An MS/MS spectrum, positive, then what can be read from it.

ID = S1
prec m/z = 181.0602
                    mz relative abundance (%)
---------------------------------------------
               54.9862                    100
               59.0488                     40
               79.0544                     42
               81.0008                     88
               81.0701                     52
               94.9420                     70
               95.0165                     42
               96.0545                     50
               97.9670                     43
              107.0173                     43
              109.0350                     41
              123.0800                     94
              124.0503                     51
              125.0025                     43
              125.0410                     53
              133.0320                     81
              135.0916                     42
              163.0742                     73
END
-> Fragments with one fitting formula: 124.0503 C5H6N3O+, 81.0701 C6H9+, 79.0544 C6H7+, 59.0488 C3H7O+.

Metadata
Source: Homo sapiens
Mass spectrometer: 6545 Q-TOF LC/MS
Dataset: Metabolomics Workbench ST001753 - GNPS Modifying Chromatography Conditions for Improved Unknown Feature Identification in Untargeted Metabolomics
